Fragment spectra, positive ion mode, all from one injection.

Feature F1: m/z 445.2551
59.0607 100 C2H7N2+
Assignment: Ion formula probably C21H37N2O8+. This ion alone may not settle the call. Confidence 0.87. RT = 208 s Energy setting: 30.

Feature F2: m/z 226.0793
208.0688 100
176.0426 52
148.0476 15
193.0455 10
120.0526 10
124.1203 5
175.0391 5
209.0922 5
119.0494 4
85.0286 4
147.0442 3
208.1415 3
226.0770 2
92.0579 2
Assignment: Ion formula C11H13O5+; adduct and structure open. What was isolated is the M+1 isotope of that ion. RT = 212 s Energy setting: 30.

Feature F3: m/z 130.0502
84.0446 100 C4H6NO+
103.0546 21
Assignment: Ion C5H8NO3+, likely [M+H]+ of C5H7NO3; structure open. Class: Carboxylic acids and derivatives. Confidence 0.83. The spectrum may be mixed. RT = 213 s Energy setting: 30.
Chance of each structure: Pyroglutamic acid, O=C1CCC(C(=O)O)N1 as [M+H]+: 0.16; 4-Oxoproline, O=C1CNC(C(=O)O)C1 as [M+H]+: 0.12; 1-formylazetidine-2-carboxylic acid, O=CN1CCC1C(=O)O as [M+H]+: 0.05; glutamic acid, NC(CCC(=O)O)C(=O)O as [M+H-H2O]+: 0.04; none of these: 0.63

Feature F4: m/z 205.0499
159.0443 100 C10H7O2+
131.0494 6 C9H7O+
145.0649 5
173.0600 4
163.1118 2
177.1282 2
Assignment: Tentatively 2-(2-oxochromen-8-yl)acetic acid, O=C(O)Cc1cccc2ccc(=O)oc12 (C11H8O4, [M+H]+). Confidence 0.56. RT = 214 s Energy setting: 30.
Chance of each structure for C11H8O4 [M+H]+: 2-(2-oxochromen-8-yl)acetic acid, O=C(O)Cc1cccc2ccc(=O)oc12: 0.56; 2-(1-oxoisochromen-3-yl)acetic acid, O=C(O)Cc1cc2ccccc2c(=O)o1: 0.04; 2-(2-oxochromen-3-yl)acetic acid, O=C(O)Cc1cc2ccccc2oc1=O: 0.04; none of these: 0.36

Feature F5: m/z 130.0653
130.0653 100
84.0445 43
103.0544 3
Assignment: Ion formula probably C9H8N+. This scan alone may not settle the call. The spectrum may be mixed. RT = 215 s Energy setting: 30.

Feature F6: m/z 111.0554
111.0554 100 precursor
83.0605 43 C4H7N2+
82.0527 30
55.0547 4 C4H7+
69.0449 3 C3H5N2+
55.0182 2 C3H3O+
70.0653 2
68.0496 1
Assignment: Likely Imidazole-4-acetaldehyde, O=CCc1c[nH]cn1 (C5H6N2O, [M+H]+). Class: Azoles. Confidence 0.73. RT = 218 s Energy setting: 30.
Chance of each structure for C5H6N2O [M+H]+: Imidazole-4-acetaldehyde, O=CCc1c[nH]cn1: 0.73; none of these: 0.27

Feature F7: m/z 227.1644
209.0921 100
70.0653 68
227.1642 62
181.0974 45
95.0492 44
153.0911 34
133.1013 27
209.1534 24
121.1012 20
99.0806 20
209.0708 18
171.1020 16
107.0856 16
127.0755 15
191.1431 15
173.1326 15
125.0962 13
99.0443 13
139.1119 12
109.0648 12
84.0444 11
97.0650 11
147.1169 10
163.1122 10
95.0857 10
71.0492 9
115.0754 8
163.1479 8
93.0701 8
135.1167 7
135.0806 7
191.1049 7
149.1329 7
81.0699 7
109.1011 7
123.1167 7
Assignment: Mass differences fit H2O to 209.1534, 2 H2O to 191.1431, 3 H2O to 173.1326, C4H8 to 171.1020. By mass alone: 171.1020 C9H15O3+, 163.1479 C12H19+, 153.0911 C9H13O2+, 149.1329 C11H17+, 139.1119 C9H15O+, 135.1167 C10H15+, 127.0755 C7H11O2+, 125.0962 C8H13O+, 123.1167 C9H15+, 121.1012 C9H13+, 115.0754 C6H11O2+, 109.1011 C8H13+, 109.0648 C7H9O+, 107.0856 C8H11+, 99.0806 C6H11O+, 99.0443 C5H7O2+, 97.0650 C6H9O+, 95.0857 C7H11+, 95.0492 C6H7O+, 93.0701 C7H9+, 81.0699 C6H9+, 71.0492 C4H7O+. Formula: undetermined. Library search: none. RT = 218 s Energy setting: 30.

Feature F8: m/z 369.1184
207.0654 100 C11H11O4+
175.0392 31 C10H7O3+
69.0337 9 C4H5O+
127.0390 7 C6H7O3+
147.0443 6 C9H7O2+
207.1377 6 C13H19O2+
189.1274 5 C13H17O+
119.0493 4 C8H7O+
229.0496 4
133.0648 4
369.1177 3 precursor
191.1433 3
351.1086 3
85.0286 3
201.0550 3
151.0759 3
97.0287 2
261.0759 2
Assignment: Tentatively Sinapoylhexoside, COc1cc(C=CC(=O)OC2OC(CO)C(O)C(O)C2O)cc(OC)c1O or a related isomer (C17H22O10, [M+H-H2O]+). Class: Cinnamic acids and derivatives. Confidence 0.65. RT = 221 s Energy setting: 30.
Chance of each structure for C17H22O10 [M+H-H2O]+: Sinapoylhexoside, COc1cc(C=CC(=O)OC2OC(CO)C(O)C(O)C2O)cc(OC)c1O: 0.28; COc1cc(C=CC(=O)OC(C=O)C(O)C(O)C(O)CO)cc(OC)c1O: 0.07; COc1cc(C=CC(=O)OC2C(O)OC(CO)C(O)C2O)cc(OC)c1O (in silico): 0.03; none of these: 0.62

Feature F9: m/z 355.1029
193.0497 100 C10H9O4+
Assignment: Likely Scopolin, COc1cc2ccc(=O)oc2cc1OC1OC(CO)C(O)C(O)C1O or a close isomer (C16H18O9, [M+H]+). Class: Coumarins and derivatives. Confidence 0.70. RT = 223 s Energy setting: 30.
Chance of each structure for C16H18O9 [M+H]+: Scopolin, COc1cc2ccc(=O)oc2cc1OC1OC(CO)C(O)C(O)C1O: 0.70; Magnolioside, COc1cc2oc(=O)ccc2cc1OC1OC(CO)C(O)C(O)C1O: 0.04; none of these: 0.26

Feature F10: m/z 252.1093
136.0619 100 C5H6N5+
117.0547 9 C5H9O3+
252.1090 8 precursor
99.0441 2
Assignment: Tentatively Deoxyadenosine, Nc1ncnc2c1ncn2C1CC(O)C(CO)O1 (C10H13N5O3, [M+H]+). Confidence 0.56. RT = 226 s Energy setting: 30.
Chance of each structure for C10H13N5O3 [M+H]+: Deoxyadenosine, Nc1ncnc2c1ncn2C1CC(O)C(CO)O1: 0.56; 5'-deoxyadenosine, CC1OC(n2cnc3c(N)ncnc32)C(O)C1O: 0.05; none of these: 0.39

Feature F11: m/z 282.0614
282.0610 100 precursor
106.0288 96 C6H4NO+
207.0654 50 C11H11O4+
85.0649 43
124.0394 42 C6H6NO2+
175.0391 22 C10H7O3+
103.0755 20
147.0442 5 C9H7O2+
78.0339 5 C5H4N+
141.0184 5 C6H5O4+
131.0492 4
119.0492 3
95.0127 3
166.0503 2
85.0284 2
Assignment: Ion formula probably C12H12NO7+. Confidence 0.82. The spectrum may be mixed. RT = 226 s Energy setting: 30.
Chance of each structure for C12H11NO7 [M+H]+: O=C1OC(C(O)COC(=O)c2cccnc2)C(O)=C1O: 0.17; O=C1OC(C(O)CO)C(OC(=O)c2cccnc2)=C1O: 0.14; none of these: 0.69

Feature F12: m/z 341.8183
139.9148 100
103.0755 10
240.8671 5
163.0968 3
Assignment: Likely inorganic or metal-containing ion. Confidence 0.80. RT = 228 s Energy setting: 30.

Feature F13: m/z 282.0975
106.0288 100 C6H4NO+
207.0654 46 C11H11O4+
85.0649 45 C5H9O+
124.0394 43 C6H6NO2+
175.0392 23 C10H7O3+
103.0755 20 C5H11O2+
147.0442 6 C9H7O2+
141.0184 5 C6H5O4+
78.0339 4 C5H4N+
119.0493 4
131.0493 3
95.0126 2
166.0498 2
Assignment: Tentatively COc1cc(C=CC(=O)NCC(=O)O)cc(OC)c1O or a related isomer (C13H15NO6, [M+H]+). Confidence 0.51. The spectrum may be mixed. RT = 229 s Energy setting: 30.
Chance of each structure for C13H15NO6 [M+H]+: COc1cc(C=CC(=O)NCC(=O)O)cc(OC)c1O: 0.41; COc1cc(C=CC(=O)O)cc(OC)c1OC(=O)CN (in silico): 0.07; none of these: 0.52

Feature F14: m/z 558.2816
558.2812 100 precursor
207.0654 85 C11H11O4+
264.1233 65 C14H18NO4+
352.2233 38 C18H30N3O4+
175.0392 30 C10H7O3+
335.1968 9 C18H27N2O4+
147.0443 5 C9H7O2+
72.0809 5 C4H10N+
278.1391 4 C15H20NO4+
146.1652 3
129.1387 3
281.1501 3
119.0494 3
62.0285 3
541.2569 3
155.1180 2
160.0757 2
Assignment: Tentatively N(1),N(8)-bis(sinapoyl)-spermidine, COc1cc(C=CC(=O)NCCCCNCCCNC(=O)C=Cc2cc(OC)c(O)c(OC)c2)cc(OC)c1O or a related isomer (C29H39N3O8, [M+H]+). Confidence 0.51. RT = 231 s Energy setting: 30.
Chance of each structure for C29H39N3O8 [M+H]+: N(1),N(8)-bis(sinapoyl)-spermidine, COc1cc(C=CC(=O)NCCCCNCCCNC(=O)C=Cc2cc(OC)c(O)c(OC)c2)cc(OC)c1O: 0.33; COc1cc(C=CC(=O)NCCCCN(CCCN)C(=O)C=Cc2cc(OC)c(O)c(OC)c2)cc(OC)c1O: 0.11; COc1cc(C=CC(=O)NCCCN(CCCCN)C(=O)C=Cc2cc(OC)c(O)c(OC)c2)cc(OC)c1O: 0.09; none of these: 0.47

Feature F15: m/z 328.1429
153.1277 100 C10H17O+
213.1488 96
135.1170 89 C10H15+
231.1594 32 C12H23O4+
195.1380 28
129.0545 15 C6H9O3+
109.1015 15 C8H13+
95.0854 11 C7H11+
177.1283 7 C12H17O+
149.1322 4 C11H17+
71.0491 4
166.0864 4
107.0852 3
81.0698 3
93.0696 3
207.0649 3
148.0754 3
133.1011 2
211.1322 2
111.0439 2
159.1151 2
Assignment: Ion C12H26NO7S+, likely [M+NH4]+ of C12H22O7S; structure open. Confidence 0.78. RT = 233 s Energy setting: 30.

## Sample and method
Source: Arabidopsis thaliana
Instrument: Thermo Q Exactive HF hybrid Orbitrap
Method: HILIC amide, positive mode
Material: plant tissue
Study: Arabidopsis Nit1 knockout metabolomics
